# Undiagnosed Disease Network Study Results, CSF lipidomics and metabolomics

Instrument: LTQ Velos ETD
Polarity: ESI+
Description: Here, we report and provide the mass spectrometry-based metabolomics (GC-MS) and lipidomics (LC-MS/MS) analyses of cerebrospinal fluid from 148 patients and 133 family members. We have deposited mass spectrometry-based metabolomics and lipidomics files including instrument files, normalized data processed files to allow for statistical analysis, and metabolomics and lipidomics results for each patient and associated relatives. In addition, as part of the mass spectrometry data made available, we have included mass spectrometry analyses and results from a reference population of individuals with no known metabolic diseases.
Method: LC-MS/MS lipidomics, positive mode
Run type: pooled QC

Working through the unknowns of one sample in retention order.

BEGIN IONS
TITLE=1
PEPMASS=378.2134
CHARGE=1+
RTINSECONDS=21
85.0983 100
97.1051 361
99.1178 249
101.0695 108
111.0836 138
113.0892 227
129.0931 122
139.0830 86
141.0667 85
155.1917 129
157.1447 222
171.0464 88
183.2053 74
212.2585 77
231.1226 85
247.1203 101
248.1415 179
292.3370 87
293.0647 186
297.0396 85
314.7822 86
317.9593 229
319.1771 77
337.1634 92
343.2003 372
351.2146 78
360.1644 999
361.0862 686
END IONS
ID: Low-mass fragments fit 157.1447 C7H17N4+, 99.1178 C7H15+.

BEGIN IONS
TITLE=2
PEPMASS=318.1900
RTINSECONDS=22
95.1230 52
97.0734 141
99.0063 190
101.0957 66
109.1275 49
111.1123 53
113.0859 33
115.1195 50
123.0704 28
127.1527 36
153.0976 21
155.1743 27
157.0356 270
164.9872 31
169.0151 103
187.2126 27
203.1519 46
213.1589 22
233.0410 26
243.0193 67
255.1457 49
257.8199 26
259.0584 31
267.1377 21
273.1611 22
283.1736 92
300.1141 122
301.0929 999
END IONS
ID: Composition C15H28NO6+; not identified further. A better scan would help confirm this. Much of the strong signal is not assigned to this ion.

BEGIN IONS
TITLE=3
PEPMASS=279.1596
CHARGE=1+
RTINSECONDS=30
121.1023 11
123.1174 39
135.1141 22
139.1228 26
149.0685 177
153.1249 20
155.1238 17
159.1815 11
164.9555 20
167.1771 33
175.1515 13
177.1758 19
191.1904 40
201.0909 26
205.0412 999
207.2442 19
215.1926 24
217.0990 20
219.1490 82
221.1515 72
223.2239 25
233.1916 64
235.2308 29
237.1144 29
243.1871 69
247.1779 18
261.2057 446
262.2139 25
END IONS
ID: Composition C16H23O4+; not identified further. A better scan would help confirm this. Much of the strong signal is not assigned to this ion.

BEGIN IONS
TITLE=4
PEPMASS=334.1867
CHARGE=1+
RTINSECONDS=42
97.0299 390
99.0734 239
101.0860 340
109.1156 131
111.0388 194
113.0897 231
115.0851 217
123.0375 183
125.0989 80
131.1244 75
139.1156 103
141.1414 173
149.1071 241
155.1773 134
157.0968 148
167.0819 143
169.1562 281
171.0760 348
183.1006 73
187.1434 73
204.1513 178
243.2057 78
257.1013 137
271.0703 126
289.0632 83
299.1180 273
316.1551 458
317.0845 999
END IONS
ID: Low-mass fragments fit 171.0760 C7H11N2O3+, 167.0819 C8H11N2O2+, 149.1071 C9H13N2+.

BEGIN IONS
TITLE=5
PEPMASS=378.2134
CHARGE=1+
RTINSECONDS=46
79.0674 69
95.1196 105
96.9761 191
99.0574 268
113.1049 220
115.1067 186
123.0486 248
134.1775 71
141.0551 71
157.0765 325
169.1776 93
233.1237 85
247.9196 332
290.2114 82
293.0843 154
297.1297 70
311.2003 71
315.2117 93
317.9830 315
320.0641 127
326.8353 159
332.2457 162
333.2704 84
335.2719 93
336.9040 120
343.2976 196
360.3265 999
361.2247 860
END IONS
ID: Best ion formula, uncertain: C17H32NO8+. A better scan would help confirm this. Much of the strong signal is not assigned to this ion.

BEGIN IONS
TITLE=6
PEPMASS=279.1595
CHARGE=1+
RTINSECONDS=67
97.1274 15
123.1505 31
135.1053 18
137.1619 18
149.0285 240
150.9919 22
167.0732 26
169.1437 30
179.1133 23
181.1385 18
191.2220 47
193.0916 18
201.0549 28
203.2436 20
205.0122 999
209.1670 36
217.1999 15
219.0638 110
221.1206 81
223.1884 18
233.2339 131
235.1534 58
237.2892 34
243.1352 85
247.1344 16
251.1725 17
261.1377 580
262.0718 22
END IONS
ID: Composition C16H23O4+; not identified further. A better scan would help confirm this. Much of the strong signal is not assigned to this ion.

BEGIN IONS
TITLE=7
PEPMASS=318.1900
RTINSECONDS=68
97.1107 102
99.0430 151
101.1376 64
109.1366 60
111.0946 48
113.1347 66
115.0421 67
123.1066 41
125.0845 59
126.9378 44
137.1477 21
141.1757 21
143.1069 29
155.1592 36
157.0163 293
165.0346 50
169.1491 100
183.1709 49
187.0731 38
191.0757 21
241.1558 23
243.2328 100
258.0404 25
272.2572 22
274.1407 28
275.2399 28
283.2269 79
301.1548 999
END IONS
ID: Composition C15H28NO6+; not identified further. A better scan would help confirm this.

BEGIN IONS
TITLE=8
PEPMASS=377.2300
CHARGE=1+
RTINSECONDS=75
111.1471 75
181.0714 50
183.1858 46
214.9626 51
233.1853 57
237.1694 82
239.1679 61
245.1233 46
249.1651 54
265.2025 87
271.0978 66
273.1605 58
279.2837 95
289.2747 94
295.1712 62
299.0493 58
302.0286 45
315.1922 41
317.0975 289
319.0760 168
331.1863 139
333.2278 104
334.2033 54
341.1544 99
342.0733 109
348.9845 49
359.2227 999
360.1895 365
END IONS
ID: Best ion formula, uncertain: C20H34NaO5+.

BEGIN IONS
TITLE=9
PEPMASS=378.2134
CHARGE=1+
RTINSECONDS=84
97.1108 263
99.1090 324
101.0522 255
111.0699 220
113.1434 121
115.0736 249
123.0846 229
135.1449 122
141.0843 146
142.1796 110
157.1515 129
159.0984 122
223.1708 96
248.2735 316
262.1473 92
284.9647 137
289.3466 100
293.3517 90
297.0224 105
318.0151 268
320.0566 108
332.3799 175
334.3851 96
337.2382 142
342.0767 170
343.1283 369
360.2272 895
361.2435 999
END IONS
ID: Best ion formula, uncertain: C17H32NO8+. A better scan would help confirm this. Much of the strong signal is not assigned to this ion.

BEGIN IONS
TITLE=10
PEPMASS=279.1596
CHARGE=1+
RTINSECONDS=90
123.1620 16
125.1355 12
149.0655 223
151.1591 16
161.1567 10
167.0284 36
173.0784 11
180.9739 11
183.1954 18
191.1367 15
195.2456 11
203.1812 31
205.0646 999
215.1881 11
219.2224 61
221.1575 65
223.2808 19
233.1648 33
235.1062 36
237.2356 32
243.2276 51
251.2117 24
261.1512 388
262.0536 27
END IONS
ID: Composition C16H23O4+; not identified further. A better scan would help confirm this. Much of the strong signal is not assigned to this ion.

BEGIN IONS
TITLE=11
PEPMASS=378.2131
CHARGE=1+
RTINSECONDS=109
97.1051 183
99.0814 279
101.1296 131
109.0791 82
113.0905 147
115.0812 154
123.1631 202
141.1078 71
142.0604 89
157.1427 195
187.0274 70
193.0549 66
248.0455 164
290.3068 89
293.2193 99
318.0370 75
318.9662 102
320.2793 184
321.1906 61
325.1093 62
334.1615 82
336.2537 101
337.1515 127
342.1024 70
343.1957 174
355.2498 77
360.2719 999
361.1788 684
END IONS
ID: Best ion formula, uncertain: C18H28N5O4+. A better scan would help confirm this. Much of the strong signal is not assigned to this ion.

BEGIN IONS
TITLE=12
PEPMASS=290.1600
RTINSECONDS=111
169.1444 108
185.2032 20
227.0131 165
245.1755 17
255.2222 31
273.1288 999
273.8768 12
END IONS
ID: Best ion formula, uncertain: C13H24NO6+. A better scan would help confirm this. Much of the strong signal is not assigned to this ion.

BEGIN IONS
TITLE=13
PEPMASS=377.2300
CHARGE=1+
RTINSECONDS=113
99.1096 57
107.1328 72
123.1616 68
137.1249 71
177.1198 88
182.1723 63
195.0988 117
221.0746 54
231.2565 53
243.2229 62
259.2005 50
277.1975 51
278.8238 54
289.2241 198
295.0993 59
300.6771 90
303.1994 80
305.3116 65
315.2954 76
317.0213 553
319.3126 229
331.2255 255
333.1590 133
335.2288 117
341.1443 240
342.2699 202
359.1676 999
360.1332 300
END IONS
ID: Best ion formula, uncertain: C20H34NaO5+. A better scan would help confirm this. Much of the strong signal is not assigned to this ion.

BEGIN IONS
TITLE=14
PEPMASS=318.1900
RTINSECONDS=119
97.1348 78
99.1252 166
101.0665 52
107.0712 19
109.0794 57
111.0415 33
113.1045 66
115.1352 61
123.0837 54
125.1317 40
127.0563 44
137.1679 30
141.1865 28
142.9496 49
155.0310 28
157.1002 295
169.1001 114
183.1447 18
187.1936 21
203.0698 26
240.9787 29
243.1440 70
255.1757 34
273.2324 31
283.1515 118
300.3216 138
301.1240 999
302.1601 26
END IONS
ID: Composition C15H28NO6+; not identified further. A better scan would help confirm this. Much of the strong signal is not assigned to this ion.

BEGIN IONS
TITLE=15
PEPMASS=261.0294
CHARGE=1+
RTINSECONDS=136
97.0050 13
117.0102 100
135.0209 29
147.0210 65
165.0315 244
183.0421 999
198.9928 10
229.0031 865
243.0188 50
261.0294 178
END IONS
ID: Reads as metal adduct ion. (p = 0.72)

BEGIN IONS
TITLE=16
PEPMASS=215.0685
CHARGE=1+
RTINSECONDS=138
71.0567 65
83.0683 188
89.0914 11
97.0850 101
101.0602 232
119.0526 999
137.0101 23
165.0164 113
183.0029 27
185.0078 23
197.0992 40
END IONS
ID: Best ion formula, uncertain: C11H12NaO3+. A better scan would help confirm this. Much of the strong signal is not assigned to this ion.

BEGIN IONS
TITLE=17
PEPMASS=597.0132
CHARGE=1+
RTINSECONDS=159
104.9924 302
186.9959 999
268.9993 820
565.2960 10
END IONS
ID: Reads as salt cluster ion (C14H21O14Na8+). (p = 0.94)

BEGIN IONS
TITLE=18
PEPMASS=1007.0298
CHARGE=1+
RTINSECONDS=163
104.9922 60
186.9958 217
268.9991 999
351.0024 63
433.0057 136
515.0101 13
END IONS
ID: Reads as salt cluster ion (C24H36O24Na13+). (p = 0.54)

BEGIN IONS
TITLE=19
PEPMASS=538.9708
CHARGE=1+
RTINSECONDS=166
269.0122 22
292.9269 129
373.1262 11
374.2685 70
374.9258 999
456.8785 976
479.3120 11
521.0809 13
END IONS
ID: Reads as inorganic or metal-containing ion. (p = 0.65)
